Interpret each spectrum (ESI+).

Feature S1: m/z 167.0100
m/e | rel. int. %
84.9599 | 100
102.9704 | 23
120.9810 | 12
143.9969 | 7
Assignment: Reads as calcium adduct ion (CaC3H8N2O2Na+). RT = 46 s

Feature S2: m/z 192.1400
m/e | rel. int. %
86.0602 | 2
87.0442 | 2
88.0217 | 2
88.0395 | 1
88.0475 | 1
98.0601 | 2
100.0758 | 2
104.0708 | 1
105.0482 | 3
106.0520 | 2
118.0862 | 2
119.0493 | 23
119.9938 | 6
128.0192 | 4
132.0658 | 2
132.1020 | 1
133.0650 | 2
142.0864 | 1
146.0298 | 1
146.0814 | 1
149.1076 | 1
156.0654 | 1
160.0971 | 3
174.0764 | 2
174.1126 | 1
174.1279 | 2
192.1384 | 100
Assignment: Low-mass fragments fit 174.1279 C12H16N+, 100.0758 C5H10NO+, 98.0601 C5H8NO+, 86.0602 C4H8NO+. RT = 42 s

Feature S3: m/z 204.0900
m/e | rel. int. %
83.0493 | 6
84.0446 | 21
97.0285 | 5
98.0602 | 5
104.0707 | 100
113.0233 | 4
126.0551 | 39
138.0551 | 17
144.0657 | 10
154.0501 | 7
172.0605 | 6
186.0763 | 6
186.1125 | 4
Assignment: Low-mass fragments fit 138.0551 C7H8NO2+, 98.0602 C5H8NO+, 84.0446 C4H6NO+, 83.0493 C5H7O+. RT = 55 s

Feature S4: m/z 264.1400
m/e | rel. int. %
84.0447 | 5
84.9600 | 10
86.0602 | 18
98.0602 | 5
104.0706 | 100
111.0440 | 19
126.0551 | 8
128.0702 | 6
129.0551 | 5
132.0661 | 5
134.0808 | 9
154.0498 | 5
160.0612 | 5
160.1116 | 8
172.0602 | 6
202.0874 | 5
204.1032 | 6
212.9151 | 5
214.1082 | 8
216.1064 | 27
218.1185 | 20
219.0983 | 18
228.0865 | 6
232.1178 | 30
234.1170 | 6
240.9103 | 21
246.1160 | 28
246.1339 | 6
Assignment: Low-mass fragments fit 160.1116 C11H14N+, 86.0602 C4H8NO+, 84.0447 C4H6NO+. RT = 45 s

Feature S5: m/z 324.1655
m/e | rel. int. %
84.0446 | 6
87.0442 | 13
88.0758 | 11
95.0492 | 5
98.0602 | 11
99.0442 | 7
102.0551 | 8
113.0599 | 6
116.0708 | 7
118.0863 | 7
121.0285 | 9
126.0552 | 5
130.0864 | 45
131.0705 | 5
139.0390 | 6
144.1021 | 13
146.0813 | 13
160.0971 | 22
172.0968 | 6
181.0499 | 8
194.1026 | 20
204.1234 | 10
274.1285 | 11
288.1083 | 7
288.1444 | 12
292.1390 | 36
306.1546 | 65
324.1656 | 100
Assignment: Best ion formula, uncertain: C13H26NO8+. This scan alone may not settle the call. RT = 51 s.
Annotated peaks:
84.0446 = C4H6NO+
87.0442 = C4H7O2+
88.0758 = C4H10NO+
95.0492 = C6H7O+
98.0602 = C5H8NO+
99.0442 = C5H7O2+
102.0551 = C4H8NO2+
113.0599 = C6H9O2+
116.0708 = C5H10NO2+
118.0863 = C5H12NO2+
121.0285 = C7H5O2+
126.0552 = C6H8NO2+
130.0864 = C6H12NO2+
131.0705 = C6H11O3+
139.0390 = C7H7O3+
144.1021 = C7H14NO2+
146.0813 = C6H12NO3+
160.0971 = C7H14NO3+
172.0968 = C8H14NO3+
194.1026 = C7H16NO5+
204.1234 = C9H18NO4+
274.1285 = C12H20NO6+ loss of CH6O2
288.1444 = C13H22NO6+ loss of 2 H2O
292.1390 = C12H22NO7+ loss of CH4O
306.1546 = C13H24NO7+ loss of H2O
324.1656 = precursor

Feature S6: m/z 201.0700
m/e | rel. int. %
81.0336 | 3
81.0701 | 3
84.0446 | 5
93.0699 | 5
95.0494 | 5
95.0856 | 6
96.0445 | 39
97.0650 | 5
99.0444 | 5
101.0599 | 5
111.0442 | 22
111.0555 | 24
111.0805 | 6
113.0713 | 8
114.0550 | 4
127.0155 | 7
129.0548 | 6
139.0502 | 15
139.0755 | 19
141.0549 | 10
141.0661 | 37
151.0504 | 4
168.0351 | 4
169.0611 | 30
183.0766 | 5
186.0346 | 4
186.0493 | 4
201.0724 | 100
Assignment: Low-mass fragments fit 141.0661 C6H9N2O2+, 139.0502 C6H7N2O2+, 114.0550 C5H8NO2+, 113.0713 C5H9N2O+, 111.0805 C7H11O+, 111.0555 C5H7N2O+, 111.0442 C6H7O2+, 101.0599 C5H9O2+, 99.0444 C5H7O2+, 97.0650 C6H9O+, 96.0445 C5H6NO+, 95.0856 C7H11+, 95.0494 C6H7O+, 93.0699 C7H9+, 84.0446 C4H6NO+, 81.0701 C6H9+, 81.0336 C5H5O+. RT = 62 s

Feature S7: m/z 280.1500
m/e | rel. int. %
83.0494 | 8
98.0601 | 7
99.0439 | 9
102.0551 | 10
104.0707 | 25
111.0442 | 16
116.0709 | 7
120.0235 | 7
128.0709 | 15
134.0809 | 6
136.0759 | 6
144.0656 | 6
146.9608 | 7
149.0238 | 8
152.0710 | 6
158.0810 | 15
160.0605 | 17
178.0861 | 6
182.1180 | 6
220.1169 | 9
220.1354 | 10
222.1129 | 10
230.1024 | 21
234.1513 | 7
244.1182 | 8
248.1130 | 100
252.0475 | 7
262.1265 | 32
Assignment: Low-mass fragments fit 160.0605 C6H10NO4+, 158.0810 C7H12NO3+, 144.0656 C6H10NO3+, 136.0759 C8H10NO+, 134.0809 C5H12NO3+, 128.0709 C6H10NO2+, 116.0709 C5H10NO2+, 104.0707 C4H10NO2+, 102.0551 C4H8NO2+, 99.0439 C5H7O2+, 98.0601 C5H8NO+, 83.0494 C5H7O+. RT = 44 s

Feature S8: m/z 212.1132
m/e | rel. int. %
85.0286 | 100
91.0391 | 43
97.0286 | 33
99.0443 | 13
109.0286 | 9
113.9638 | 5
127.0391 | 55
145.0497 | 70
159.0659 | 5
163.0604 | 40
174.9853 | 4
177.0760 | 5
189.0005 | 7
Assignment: Tentatively Methyl beta-galactoside, COC1OC(CO)C(O)C(O)C1O or a related isomer (C7H14O6, [M+NH4]+). RT = 49 s.
Annotated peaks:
85.0286 = C4H5O2+
91.0391 = C3H7O3+
97.0286 = C5H5O2+
99.0443 = C5H7O2+
109.0286 = C6H5O2+
127.0391 = C6H7O3+ loss of CH11NO3
145.0497 = C6H9O4+ loss of CH9NO2
159.0659 = C7H11O4+ loss of 2 H2O + NH3
163.0604 = C6H11O5+ loss of CH7NO
177.0760 = C7H13O5+ loss of H2O + NH3
Possible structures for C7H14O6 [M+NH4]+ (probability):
Methyl beta-galactoside, COC1OC(CO)C(O)C(O)C1O: 0.51
1-(5-hydroxy-4-methoxy-1,3-dioxan-2-yl)ethane-1,2-diol, COC1OC(C(O)CO)OCC1O: 0.11
none of these: 0.38

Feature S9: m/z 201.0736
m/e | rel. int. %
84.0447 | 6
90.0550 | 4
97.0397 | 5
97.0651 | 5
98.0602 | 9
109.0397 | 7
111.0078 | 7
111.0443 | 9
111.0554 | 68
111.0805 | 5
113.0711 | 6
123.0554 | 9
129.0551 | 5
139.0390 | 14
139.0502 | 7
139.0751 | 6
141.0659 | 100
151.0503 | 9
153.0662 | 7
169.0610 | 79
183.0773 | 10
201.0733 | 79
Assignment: Ion formula C7H14NaO5+; adduct and structure open. This scan alone may not settle the call. Much of the strong signal is not assigned to this ion. RT = 55 s

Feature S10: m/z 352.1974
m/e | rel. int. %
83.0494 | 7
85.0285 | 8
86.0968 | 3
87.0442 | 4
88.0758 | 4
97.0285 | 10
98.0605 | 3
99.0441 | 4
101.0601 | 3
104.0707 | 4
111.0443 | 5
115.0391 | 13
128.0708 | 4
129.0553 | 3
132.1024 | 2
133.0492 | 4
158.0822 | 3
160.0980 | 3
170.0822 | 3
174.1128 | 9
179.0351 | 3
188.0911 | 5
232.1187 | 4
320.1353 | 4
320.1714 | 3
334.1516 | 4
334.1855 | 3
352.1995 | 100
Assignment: Candidate ion formulas, none certain: C15H30NO8+, score 0.86. Assuming C15H30NO8+: main product ions: 334.1855 C15H28NO7+, 320.1714 C14H26NO7+, 232.1187 C10H18NO5+, 188.0911 C8H14NO4+, 174.1128 C8H16NO3+, 170.0822 C8H12NO3+, 158.0822 C7H12NO3+, 133.0492 C5H9O4+, 132.1024 C6H14NO2+, 129.0553 C6H9O3+, 128.0708 C6H10NO2+, 115.0391 C5H7O3+, 111.0443 C6H7O2+, 104.0707 C4H10NO2+, 101.0601 C5H9O2+, 99.0441 C5H7O2+, 98.0605 C5H8NO+, 97.0285 C5H5O2+, 88.0758 C4H10NO+, 87.0442 C4H7O2+, 86.0968 C5H12N+, 85.0285 C4H5O2+, 83.0494 C5H7O+. Neutral losses: CH4O to 320.1714. RT = 56 s

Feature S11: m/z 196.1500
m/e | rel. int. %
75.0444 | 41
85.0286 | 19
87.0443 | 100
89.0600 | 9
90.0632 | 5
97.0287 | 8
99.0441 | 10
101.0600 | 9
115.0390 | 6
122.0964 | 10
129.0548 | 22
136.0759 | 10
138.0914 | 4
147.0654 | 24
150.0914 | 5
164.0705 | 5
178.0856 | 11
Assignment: No confident match or formula. RT = 59 s

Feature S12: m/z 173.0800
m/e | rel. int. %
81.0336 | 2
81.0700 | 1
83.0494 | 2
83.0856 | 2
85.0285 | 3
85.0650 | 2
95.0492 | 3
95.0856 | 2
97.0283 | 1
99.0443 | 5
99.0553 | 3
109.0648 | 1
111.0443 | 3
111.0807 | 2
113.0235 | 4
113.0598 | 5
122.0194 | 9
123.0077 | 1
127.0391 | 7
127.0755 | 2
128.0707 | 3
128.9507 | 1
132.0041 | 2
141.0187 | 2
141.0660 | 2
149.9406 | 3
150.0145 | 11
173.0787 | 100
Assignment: Neutral losses: CH2O2 to 127.0755, C2H6O to 127.0391, C2H4O2 to 113.0598, CH2O2 + H2O to 109.0648. Low-mass fragments fit 141.0660 C6H9N2O2+, 128.0707 C6H10NO2+, 127.0755 C7H11O2+, 127.0391 C6H7O3+, 113.0598 C6H9O2+, 113.0235 C5H5O3+, 111.0807 C7H11O+, 111.0443 C6H7O2+, 109.0648 C7H9O+, 99.0553 C4H7N2O+, 99.0443 C5H7O2+, 97.0283 C5H5O2+, 95.0856 C7H11+, 95.0492 C6H7O+, 85.0650 C5H9O+, 85.0285 C4H5O2+, 83.0856 C6H11+, 83.0494 C5H7O+, 81.0700 C6H9+, 81.0336 C5H5O+. RT = 60 s

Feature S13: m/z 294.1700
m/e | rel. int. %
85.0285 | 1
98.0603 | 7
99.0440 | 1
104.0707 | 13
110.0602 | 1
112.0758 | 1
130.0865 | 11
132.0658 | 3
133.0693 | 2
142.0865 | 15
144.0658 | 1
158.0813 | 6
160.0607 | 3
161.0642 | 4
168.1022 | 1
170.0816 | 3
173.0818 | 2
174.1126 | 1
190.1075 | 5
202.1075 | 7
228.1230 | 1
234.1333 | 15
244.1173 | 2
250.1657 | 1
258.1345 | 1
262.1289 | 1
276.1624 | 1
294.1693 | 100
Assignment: Best ion formula, uncertain: C16H24NO4+. This scan alone may not settle the call. RT = 42 s.
Annotated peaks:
85.0285 = C4H5O2+
98.0603 = C5H8NO+
99.0440 = C5H7O2+
104.0707 = C4H10NO2+
110.0602 = C6H8NO+
112.0758 = C6H10NO+
130.0865 = C6H12NO2+
132.0658 = C5H10NO3+
142.0865 = C7H12NO2+
144.0658 = C6H10NO3+
158.0813 = C7H12NO3+
160.0607 = C6H10NO4+
168.1022 = C9H14NO2+
170.0816 = C8H12NO3+
173.0818 = C8H13O4+
174.1126 = C8H16NO3+
190.1075 = C8H16NO4+
202.1075 = C9H16NO4+ loss of C7H8
228.1230 = C11H18NO4+ loss of C5H6
294.1693 = precursor

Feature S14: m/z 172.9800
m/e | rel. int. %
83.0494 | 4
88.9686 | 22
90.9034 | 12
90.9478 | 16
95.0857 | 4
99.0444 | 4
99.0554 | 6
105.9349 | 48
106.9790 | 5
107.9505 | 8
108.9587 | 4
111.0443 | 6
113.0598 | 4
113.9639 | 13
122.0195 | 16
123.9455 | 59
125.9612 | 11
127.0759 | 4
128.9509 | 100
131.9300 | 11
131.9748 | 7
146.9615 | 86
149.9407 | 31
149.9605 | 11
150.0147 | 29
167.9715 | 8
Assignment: Reads as inorganic or metal-containing ion. RT = 48 s

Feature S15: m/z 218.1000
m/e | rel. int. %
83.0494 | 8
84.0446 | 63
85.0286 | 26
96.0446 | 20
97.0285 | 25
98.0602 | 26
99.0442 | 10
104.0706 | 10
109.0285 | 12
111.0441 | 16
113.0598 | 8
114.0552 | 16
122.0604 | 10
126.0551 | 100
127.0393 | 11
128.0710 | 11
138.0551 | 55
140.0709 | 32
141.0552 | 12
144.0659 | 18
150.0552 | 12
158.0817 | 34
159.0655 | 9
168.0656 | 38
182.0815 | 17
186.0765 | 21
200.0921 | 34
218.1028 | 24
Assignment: Likely formula C9H15NO5 ([M+H]+, ion C9H16NO5+). RT = 65 s.
Annotated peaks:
83.0494 = C5H7O+
84.0446 = C4H6NO+
85.0286 = C4H5O2+
96.0446 = C5H6NO+
97.0285 = C5H5O2+
98.0602 = C5H8NO+
99.0442 = C5H7O2+
104.0706 = C4H10NO2+
109.0285 = C6H5O2+
111.0441 = C6H7O2+
113.0598 = C6H9O2+
114.0552 = C5H8NO2+
122.0604 = C7H8NO+ loss of C2H8O4
126.0551 = C6H8NO2+ loss of C3H8O3
127.0393 = C6H7O3+ loss of C3H9NO2
128.0710 = C6H10NO2+ loss of C3H6O3
138.0551 = C7H8NO2+ loss of C2H8O3
140.0709 = C7H10NO2+ loss of C2H6O3
141.0552 = C7H9O3+ loss of C2H7NO2
144.0659 = C6H10NO3+ loss of C3H6O2
150.0552 = C8H8NO2+ loss of CH8O3
158.0817 = C7H12NO3+ loss of C2H4O2
159.0655 = C7H11O4+ loss of C2H5NO
168.0656 = C8H10NO3+ loss of CH6O2
182.0815 = C9H12NO3+ loss of 2 H2O
186.0765 = C8H12NO4+ loss of CH4O
200.0921 = C9H14NO4+ loss of H2O
218.1028 = precursor

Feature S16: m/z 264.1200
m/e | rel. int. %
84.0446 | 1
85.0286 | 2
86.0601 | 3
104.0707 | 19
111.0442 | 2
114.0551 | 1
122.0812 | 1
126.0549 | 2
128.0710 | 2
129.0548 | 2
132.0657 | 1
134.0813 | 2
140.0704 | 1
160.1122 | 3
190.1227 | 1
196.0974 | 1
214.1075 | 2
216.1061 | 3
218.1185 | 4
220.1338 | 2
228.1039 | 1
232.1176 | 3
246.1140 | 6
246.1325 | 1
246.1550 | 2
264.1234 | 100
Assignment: Low-mass fragments fit 140.0704 C7H10NO2+, 134.0813 C5H12NO3+, 132.0657 C5H10NO3+, 129.0548 C6H9O3+, 128.0710 C6H10NO2+, 126.0549 C6H8NO2+, 122.0812 C4H12NO3+, 114.0551 C5H8NO2+, 111.0442 C6H7O2+, 104.0707 C4H10NO2+, 86.0601 C4H8NO+, 85.0286 C4H5O2+, 84.0446 C4H6NO+. RT = 43 s

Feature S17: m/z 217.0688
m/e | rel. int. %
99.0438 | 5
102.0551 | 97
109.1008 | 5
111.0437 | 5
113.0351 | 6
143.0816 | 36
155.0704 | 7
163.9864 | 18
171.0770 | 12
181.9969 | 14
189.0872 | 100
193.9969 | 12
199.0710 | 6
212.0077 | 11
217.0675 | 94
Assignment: Best ion formula, uncertain: C7H14NaO6+. This scan alone may not settle the call. Much of the strong signal is not assigned to this ion. RT = 44 s

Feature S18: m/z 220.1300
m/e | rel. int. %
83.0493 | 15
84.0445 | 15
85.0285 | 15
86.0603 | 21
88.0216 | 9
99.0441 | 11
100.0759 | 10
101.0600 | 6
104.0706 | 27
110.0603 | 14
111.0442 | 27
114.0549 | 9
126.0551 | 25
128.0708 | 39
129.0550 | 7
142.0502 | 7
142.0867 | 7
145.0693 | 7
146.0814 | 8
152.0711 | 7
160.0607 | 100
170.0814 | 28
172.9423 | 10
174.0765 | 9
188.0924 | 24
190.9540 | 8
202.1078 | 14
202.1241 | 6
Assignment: Low-mass fragments fit 174.0765 C7H12NO4+, 160.0607 C6H10NO4+, 146.0814 C6H12NO3+, 142.0867 C7H12NO2+, 129.0550 C6H9O3+, 128.0708 C6H10NO2+, 126.0551 C6H8NO2+, 114.0549 C5H8NO2+, 111.0442 C6H7O2+, 110.0603 C6H8NO+, 104.0706 C4H10NO2+, 101.0600 C5H9O2+, 100.0759 C5H10NO+, 99.0441 C5H7O2+, 86.0603 C4H8NO+, 85.0285 C4H5O2+, 84.0445 C4H6NO+, 83.0493 C5H7O+. RT = 44 s

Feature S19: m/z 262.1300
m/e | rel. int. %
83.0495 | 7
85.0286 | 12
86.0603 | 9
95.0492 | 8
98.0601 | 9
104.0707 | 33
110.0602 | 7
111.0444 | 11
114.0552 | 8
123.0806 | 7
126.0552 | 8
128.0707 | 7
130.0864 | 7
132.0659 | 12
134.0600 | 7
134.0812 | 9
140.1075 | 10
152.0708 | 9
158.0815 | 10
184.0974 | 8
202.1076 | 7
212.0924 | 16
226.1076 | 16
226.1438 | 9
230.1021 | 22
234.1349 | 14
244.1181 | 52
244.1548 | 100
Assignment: Best ion formula, uncertain: C11H20NO6+. RT = 62 s.
Annotated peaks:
83.0495 = C5H7O+
85.0286 = C4H5O2+
86.0603 = C4H8NO+
95.0492 = C6H7O+
98.0601 = C5H8NO+
104.0707 = C4H10NO2+
110.0602 = C6H8NO+
111.0444 = C6H7O2+
114.0552 = C5H8NO2+
123.0806 = C8H11O+
126.0552 = C6H8NO2+
128.0707 = C6H10NO2+
130.0864 = C6H12NO2+
132.0659 = C5H10NO3+
134.0600 = C8H8NO+
134.0812 = C5H12NO3+
140.1075 = C8H14NO+
152.0708 = C8H10NO2+
158.0815 = C7H12NO3+
184.0974 = C9H14NO3+ loss of C2H6O3
202.1076 = C9H16NO4+ loss of C2H4O2
212.0924 = C10H14NO4+ loss of CH6O2
226.1076 = C11H16NO4+ loss of 2 H2O
230.1021 = C10H16NO5+ loss of CH4O
244.1181 = C11H18NO5+ loss of H2O

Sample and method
Source given for the study: environmental samples
Mass spectrometer: Q Exactive
Run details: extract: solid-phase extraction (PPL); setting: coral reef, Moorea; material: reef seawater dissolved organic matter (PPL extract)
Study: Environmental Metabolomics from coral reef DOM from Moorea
